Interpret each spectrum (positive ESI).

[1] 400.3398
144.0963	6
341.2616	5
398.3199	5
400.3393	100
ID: Best ion formula, uncertain: C23H46NO4+. This scan alone may not settle the call. RT = 8.3 min

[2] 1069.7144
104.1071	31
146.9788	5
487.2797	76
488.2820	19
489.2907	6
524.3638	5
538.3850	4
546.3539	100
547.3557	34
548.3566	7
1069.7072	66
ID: Ion formula C52H108N2NaO14P2+; adduct and structure open. RT = 8.4 min

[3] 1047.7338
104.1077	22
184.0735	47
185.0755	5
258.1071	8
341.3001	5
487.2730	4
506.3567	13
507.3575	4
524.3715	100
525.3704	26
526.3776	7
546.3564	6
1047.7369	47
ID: Ion formula C52H109N2O14P2+; adduct and structure open. RT = 8.4 min

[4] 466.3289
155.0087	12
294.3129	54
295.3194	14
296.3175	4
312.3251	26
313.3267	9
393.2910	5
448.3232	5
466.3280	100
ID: Likely formula C23H48NO6P ([M+H]+, ion C23H49NO6P+). Likely class: Glycerophospholipids. This scan alone may not settle the call. Estimated probability 0.92. RT = 8.6 min.
Peak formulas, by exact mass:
466.3280: C23H49NO6P+ precursor
312.3251: C20H42NO+
294.3129: C20H40N+

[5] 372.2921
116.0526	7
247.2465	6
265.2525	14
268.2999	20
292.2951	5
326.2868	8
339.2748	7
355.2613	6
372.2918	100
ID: [M+H]+ of C21H41NO2S; a weak lead is 2-(octadec-9-enylamino)-3-sulfanylpropanoic acid, CCCCCCCCC=CCCCCCCCCNC(CS)C(=O)O or something close to it. Estimated probability 0.63. RT = 9.8 min.
Peak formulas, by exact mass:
372.2918: C21H42NO2S+ precursor
326.2868: C20H40NS+ (loss of CH2O2)
268.2999: C18H38N+
265.2525: C18H33O+
116.0526: C5H10NS+
Ranked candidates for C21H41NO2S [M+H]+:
0.63 2-(octadec-9-enylamino)-3-sulfanylpropanoic acid, CCCCCCCCC=CCCCCCCCCNC(CS)C(=O)O
0.37 not listed

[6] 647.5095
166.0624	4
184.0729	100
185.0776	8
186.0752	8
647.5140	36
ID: Likely formula C35H71N2O6P ([M+H]+, ion C35H72N2O6P+). Likely class: Sphingolipids. Estimated probability 0.94. RT = 10.1 min.
Peak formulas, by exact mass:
647.5140: C35H72N2O6P+ precursor
166.0624: C5H13NO3P+

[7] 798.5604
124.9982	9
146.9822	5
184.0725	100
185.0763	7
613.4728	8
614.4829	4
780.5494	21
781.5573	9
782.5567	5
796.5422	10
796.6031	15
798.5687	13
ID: Likely the lipid PC 36:4;O (C44H80NO9P, [M+H]+). Estimated probability 0.79. RT = 11.1 min.
Peak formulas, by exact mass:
798.5687: C44H81NO9P+ precursor
780.5494: C44H79NO8P+ (loss of H2O)

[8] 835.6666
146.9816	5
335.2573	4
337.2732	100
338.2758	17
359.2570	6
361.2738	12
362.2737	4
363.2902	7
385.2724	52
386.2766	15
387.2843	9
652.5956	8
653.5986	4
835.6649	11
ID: A weak lead: SM 42:2;O2, C47H93N2O6P, [M+Na]+. This scan alone may not settle the call. Estimated probability 0.64. RT = 11.4 min

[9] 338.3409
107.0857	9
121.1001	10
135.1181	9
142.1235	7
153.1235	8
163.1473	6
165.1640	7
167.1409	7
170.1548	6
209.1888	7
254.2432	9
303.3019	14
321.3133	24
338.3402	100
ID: A weak lead: FA 22:1 amide, C22H43NO, [M+H]+. Estimated probability 0.58. RT = 11.4 min.
Peak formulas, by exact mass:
338.3402: C22H44NO+ precursor
321.3133: C22H41O+ (loss of NH3)
209.1888: C14H25O+
170.1548: C10H20NO+
165.1640: C12H21+
163.1473: C12H19+
142.1235: C8H16NO+
121.1001: C9H13+
107.0857: C8H11+

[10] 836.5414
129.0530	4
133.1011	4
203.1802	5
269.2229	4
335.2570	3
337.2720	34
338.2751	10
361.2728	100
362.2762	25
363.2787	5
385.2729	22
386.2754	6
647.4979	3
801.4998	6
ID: Best ion formula, uncertain: C46H79NO10P+. RT = 11.4 min.
Peak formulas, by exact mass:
801.4998: C46H74O9P+ (loss of H2O + NH3)
361.2728: C23H37O3+
337.2720: C21H37O3+
203.1802: C15H23+

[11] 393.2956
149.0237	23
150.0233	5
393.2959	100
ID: Likely formula C22H42O4 ([M+Na]+, ion C22H42NaO4+). RT = 11.4 min

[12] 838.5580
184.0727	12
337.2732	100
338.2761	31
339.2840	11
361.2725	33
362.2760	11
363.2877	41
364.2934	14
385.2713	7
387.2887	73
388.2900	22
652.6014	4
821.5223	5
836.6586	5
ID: Likely formula C46H80NO10P ([M+H]+, ion C46H81NO10P+). Likely class: Glycerophospholipids. Estimated probability 0.88. RT = 11.5 min.
Peak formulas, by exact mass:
652.6014: C44H78NO2+
387.2887: C25H39O3+
363.2877: C23H39O3+
361.2725: C23H37O3+
337.2732: C21H37O3+

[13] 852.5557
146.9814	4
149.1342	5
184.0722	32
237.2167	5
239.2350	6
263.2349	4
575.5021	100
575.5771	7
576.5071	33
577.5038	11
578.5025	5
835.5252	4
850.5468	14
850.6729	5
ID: Best ion formula, uncertain: C43H83NO13P+. Estimated probability 0.85. RT = 11.6 min.
Peak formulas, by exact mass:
575.5771: C39H75O2+
575.5021: C37H67O4+
263.2349: C18H31O+
239.2350: C16H31O+

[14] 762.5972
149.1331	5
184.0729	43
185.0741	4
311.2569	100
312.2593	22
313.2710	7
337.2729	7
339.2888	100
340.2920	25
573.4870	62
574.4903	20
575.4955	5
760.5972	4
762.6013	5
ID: Likely the lipid PC 34:0 (C42H84NO8P, [M+H]+). Estimated probability 0.76. RT = 11.6 min.
Peak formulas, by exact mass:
339.2888: C21H39O3+
337.2729: C21H37O3+
313.2710: C19H37O3+
311.2569: C19H35O3+
149.1331: C11H17+

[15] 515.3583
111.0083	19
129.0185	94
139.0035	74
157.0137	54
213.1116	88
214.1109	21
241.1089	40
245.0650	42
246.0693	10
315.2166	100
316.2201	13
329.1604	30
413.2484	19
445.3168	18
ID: [M+H]+ of C28H50O8, probably Butyryl trihexyl citrate, CCCCCCOC(=O)CC(CC(=O)OCCCCCC)(OC(=O)CCC)C(=O)OCCCCCC. Likely class: Carboxylic acids and derivatives. Estimated probability 0.85. RT = 11.9 min.
Peak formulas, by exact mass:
445.3168: C24H45O7+ (loss of C4H6O)
329.1604: C16H25O7+
315.2166: C17H31O5+
245.0650: C10H13O7+
213.1116: C11H17O4+
157.0137: C6H5O5+
129.0185: C5H5O4+
111.0083: C5H3O3+
Ranked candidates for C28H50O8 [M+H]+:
0.85 Butyryl trihexyl citrate, CCCCCCOC(=O)CC(CC(=O)OCCCCCC)(OC(=O)CCC)C(=O)OCCCCCC
0.15 not listed

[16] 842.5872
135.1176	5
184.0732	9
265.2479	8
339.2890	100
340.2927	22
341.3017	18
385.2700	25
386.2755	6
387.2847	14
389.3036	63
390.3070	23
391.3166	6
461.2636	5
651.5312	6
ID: Best ion formula, uncertain: C46H85NO10P+. RT = 12.1 min.
Peak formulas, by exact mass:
389.3036: C25H41O3+
385.2700: C18H42O6P+
339.2890: C21H39O3+
135.1176: C10H15+

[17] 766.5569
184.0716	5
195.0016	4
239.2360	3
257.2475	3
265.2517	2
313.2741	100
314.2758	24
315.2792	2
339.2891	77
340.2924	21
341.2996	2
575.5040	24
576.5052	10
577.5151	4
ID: Likely formula C40H77O10P ([M+NH4]+, ion C40H81NO10P+). Likely class: Glycerophospholipids. Estimated probability 0.76. RT = 12.1 min.
Peak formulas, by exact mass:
577.5151: C37H69O4+
575.5040: C37H67O4+
339.2891: C21H39O3+
313.2741: C19H37O3+

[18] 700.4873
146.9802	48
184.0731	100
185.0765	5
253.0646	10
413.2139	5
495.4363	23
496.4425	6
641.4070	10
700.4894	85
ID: Likely formula C38H70NO8P ([M+H]+, ion C38H71NO8P+). This scan alone may not settle the call. Estimated probability 0.81. RT = 12.2 min

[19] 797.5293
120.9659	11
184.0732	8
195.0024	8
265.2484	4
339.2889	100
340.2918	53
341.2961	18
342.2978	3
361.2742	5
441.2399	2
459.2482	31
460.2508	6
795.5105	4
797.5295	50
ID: Best ion formula, uncertain: C42H79NaO10P+. Estimated probability 0.55. RT = 12.2 min.
Peak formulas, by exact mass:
797.5295: C42H79NaO10P+ precursor
361.2742: C23H37O3+
265.2484: C16H34NaO+
195.0024: C3H9NaO6P+

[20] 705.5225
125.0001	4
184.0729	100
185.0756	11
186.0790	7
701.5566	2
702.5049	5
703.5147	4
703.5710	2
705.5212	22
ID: A weak lead: PC 30:1, C38H74NO8P, [M+H]+. The selected precursor is its M+1 isotope peak. Estimated probability 0.68. RT = 12.2 min

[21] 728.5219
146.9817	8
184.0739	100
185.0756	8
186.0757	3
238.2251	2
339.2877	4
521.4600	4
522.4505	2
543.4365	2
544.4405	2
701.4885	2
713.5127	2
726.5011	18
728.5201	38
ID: Likely formula C40H74NO8P ([M+H]+, ion C40H75NO8P+). Likely class: Glycerophospholipids. Estimated probability 0.87. RT = 12.3 min

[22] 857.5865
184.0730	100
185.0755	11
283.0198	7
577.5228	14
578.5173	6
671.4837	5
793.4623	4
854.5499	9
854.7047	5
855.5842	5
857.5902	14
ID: Lipid PC 42:9 (C50H82NO8P, [M+H]+); chains and positions are not fixed. The selected precursor is its M+1 isotope peak. Estimated probability 0.92. RT = 12.3 min

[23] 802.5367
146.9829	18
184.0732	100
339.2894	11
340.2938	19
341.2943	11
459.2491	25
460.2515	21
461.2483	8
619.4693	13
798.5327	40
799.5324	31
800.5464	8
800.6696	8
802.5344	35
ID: Likely formula C46H76NO8P ([M+H]+, ion C46H77NO8P+). Likely class: Glycerophospholipids. Estimated probability 0.90. RT = 12.4 min.
Peak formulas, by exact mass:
802.5344: C46H77NO8P+ precursor
461.2483: C26H38O5P+
459.2491: C23H40O7P+
339.2894: C21H39O3+

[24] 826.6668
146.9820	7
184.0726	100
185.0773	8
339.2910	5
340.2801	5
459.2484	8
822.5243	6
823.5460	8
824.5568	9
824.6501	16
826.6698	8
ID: Likely formula C48H92NO7P ([M+H]+, ion C48H93NO7P+). Likely class: Glycerophospholipids. Estimated probability 0.86. RT = 12.4 min.
Peak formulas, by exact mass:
826.6698: C48H93NO7P+ precursor
459.2484: C23H40O7P+
339.2910: C21H39O3+

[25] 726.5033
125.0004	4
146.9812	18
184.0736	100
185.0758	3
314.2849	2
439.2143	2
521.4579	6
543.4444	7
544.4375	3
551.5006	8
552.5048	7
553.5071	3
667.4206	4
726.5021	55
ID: Likely the lipid PC 32:4 (C40H72NO8P, [M+H]+). Estimated probability 0.72. RT = 12.6 min.
Peak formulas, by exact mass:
726.5021: C40H73NO8P+ precursor
551.5006: C35H67O4+
521.4579: C33H61O4+

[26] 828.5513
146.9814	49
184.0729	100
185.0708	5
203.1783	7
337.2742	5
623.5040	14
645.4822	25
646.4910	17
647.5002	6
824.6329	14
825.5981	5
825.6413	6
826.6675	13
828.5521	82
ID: Best ion formula, uncertain: C46H80NNaO8P+. Estimated probability 0.89. RT = 12.6 min.
Peak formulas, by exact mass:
828.5521: C46H80NNaO8P+ precursor
337.2742: C21H37O3+

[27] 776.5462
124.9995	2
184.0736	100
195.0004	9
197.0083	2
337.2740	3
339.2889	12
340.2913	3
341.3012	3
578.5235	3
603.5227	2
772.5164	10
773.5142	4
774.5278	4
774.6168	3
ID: Best ion formula, uncertain: C41H79NO10P+. This scan alone may not settle the call. Estimated probability 0.80. RT = 12.6 min.
Peak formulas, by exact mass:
339.2889: C21H39O3+

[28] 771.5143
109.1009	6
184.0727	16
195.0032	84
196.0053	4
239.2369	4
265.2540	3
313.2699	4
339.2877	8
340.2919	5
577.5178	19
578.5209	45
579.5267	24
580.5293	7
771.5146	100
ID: Best ion formula, uncertain: C40H77NaO10P+. RT = 12.7 min.
Peak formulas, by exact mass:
771.5146: C40H77NaO10P+ precursor
265.2540: C18H33O+
239.2369: C16H31O+
195.0032: C3H9NaO6P+
109.1009: C8H13+

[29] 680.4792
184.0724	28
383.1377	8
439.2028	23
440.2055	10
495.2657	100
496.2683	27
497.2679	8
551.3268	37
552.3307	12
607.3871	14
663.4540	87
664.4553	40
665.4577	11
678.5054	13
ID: Best ion formula, uncertain: C42H67NO4P+. Likely class: Organic phosphoric acids and derivatives. Estimated probability 0.86. RT = 12.7 min.
Peak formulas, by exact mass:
663.4540: C42H64O4P+ (loss of NH3)
607.3871: C38H56O4P+ (loss of C4H11N)
551.3268: C34H48O4P+
495.2657: C30H40O4P+
439.2028: C26H32O4P+
383.1377: C22H24O4P+

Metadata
Species: Homo sapiens
Acquired on: maXis
Clinical group: cystic fibrosis
Material: lung tissue
Extract: ethyl acetate:methanol:water 2:2:1
Data set: Cystic Fibrosis Human lung tissue
